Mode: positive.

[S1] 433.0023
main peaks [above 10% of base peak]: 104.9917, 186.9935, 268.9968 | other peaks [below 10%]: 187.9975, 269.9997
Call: Likely salt cluster ion: C10H15O10Na6+. Retention 12.7 min.

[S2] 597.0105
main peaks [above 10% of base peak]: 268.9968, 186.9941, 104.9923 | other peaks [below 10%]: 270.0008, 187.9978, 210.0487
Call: Likely salt cluster ion: C14H21O14Na8+. Retention 12.7 min.

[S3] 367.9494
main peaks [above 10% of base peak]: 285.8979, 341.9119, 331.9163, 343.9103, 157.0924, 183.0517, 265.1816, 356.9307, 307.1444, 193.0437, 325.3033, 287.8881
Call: Reads as inorganic or metal-containing ion. A better scan would help confirm this. Retention 12.4 min.

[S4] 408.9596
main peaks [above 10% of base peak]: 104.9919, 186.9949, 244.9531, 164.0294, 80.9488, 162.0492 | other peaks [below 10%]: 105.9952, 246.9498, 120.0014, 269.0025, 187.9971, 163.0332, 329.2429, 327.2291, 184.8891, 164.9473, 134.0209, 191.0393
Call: Likely salt cluster ion: C8H12O8ClNa6+. Retention 12.8 min.

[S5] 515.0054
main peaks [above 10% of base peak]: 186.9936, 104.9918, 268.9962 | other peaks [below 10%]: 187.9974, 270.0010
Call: Candidate ion formulas, none certain: C18H15N2O12S2+, score 0.10. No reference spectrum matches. Retention 12.7 min.

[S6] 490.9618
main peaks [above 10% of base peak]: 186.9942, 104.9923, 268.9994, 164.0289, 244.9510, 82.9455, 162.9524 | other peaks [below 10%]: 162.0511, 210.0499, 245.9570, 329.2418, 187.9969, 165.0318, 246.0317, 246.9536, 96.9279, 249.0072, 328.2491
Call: Likely salt cluster ion: C10H15O10ClNa7+. A better scan would help confirm this. Retention 12.8 min.

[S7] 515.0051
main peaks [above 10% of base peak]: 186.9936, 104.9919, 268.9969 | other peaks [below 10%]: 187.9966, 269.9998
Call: Candidate ion formulas, none certain: C18H15N2O12S2+, score 0.21. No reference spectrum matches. Retention 12.7 min.

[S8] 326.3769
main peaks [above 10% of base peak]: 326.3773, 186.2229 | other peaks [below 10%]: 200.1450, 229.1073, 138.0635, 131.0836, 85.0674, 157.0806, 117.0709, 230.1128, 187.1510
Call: Ion formula C22H48N+; adduct and structure open. A better scan would help confirm this. Retention 12.2 min.

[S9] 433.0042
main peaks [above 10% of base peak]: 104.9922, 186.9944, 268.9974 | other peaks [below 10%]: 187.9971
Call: Likely salt cluster ion: C10H15O10Na6+. Retention 12.7 min.

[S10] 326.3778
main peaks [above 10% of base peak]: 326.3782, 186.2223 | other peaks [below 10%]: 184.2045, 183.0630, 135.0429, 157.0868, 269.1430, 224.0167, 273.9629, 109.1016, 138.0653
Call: [M]+ of C22H48N; a weak lead is Didecyl-dimethylammonium, CCCCCCCCCC[N+](C)(C)CCCCCCCCCC or something close to it. Likely class: Organonitrogen compounds. Retention 12.2 min.
Candidates for C22H48N [M]+, with the chance of each: Didecyl-dimethylammonium, CCCCCCCCCC[N+](C)(C)CCCCCCCCCC, p=62% | decyl-dimethyl-(8-methylnonyl)azanium, CCCCCCCCCC[N+](C)(C)CCCCCCCC(C)C, p=4% | other, p=34%

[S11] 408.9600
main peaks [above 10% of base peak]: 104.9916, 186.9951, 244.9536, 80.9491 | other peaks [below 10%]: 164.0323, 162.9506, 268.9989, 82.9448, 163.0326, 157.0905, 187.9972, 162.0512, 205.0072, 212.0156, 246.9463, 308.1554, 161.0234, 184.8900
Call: Likely salt cluster ion: C8H12O8ClNa6+. Retention 12.8 min.

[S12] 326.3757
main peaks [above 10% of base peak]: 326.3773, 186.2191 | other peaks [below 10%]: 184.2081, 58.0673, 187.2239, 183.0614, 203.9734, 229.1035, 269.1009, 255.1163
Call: Ion formula C22H48N+; adduct and structure open. A better scan would help confirm this. Retention 11.9 min.

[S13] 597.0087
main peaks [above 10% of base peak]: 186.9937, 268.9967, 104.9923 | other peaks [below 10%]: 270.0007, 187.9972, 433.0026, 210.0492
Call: Likely salt cluster ion: C14H21O14Na8+. Retention 12.7 min.

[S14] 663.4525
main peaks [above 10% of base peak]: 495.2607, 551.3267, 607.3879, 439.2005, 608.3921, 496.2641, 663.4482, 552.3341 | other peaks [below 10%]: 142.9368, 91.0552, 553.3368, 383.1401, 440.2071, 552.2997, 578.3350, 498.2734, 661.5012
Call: Precursor loses C4H8 to 607.3879. Fragments: 607.3879 C38H56O4P+, 551.3267 C34H48O4P+. [M+H]+ of C42H63O4P, probably Tris(2,4-di-tert-butylphenyl)phosphate, CC(C)(C)c1ccc(OP(=O)(Oc2ccc(C(C)(C)C)cc2C(C)(C)C)Oc2ccc(C(C)(C)C)cc2C(C)(C)C)c(C(C)(C)C)c1. Likely class: Organic phosphoric acids and derivatives. Retention 12.1 min.
Candidates for C42H63O4P [M+H]+, with the chance of each: Tris(2,4-di-tert-butylphenyl)phosphate, CC(C)(C)c1ccc(OP(=O)(Oc2ccc(C(C)(C)C)cc2C(C)(C)C)Oc2ccc(C(C)(C)C)cc2C(C)(C)C)c(C(C)(C)C)c1, p=83% | other, p=17%

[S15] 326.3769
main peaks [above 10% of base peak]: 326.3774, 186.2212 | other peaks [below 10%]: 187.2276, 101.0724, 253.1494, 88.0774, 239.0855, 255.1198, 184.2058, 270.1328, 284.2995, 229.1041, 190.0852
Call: Ion formula C22H48N+; adduct and structure open. Likely class: Organonitrogen compounds. A better scan would help confirm this. Retention 11.9 min.

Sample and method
Sample origin: Pseudomonas aeruginosa
Mass spectrometer: impact
Setting: static 24-well plate, 37 C
Medium: LB
Time: 72 h
Strain: PAO1
Data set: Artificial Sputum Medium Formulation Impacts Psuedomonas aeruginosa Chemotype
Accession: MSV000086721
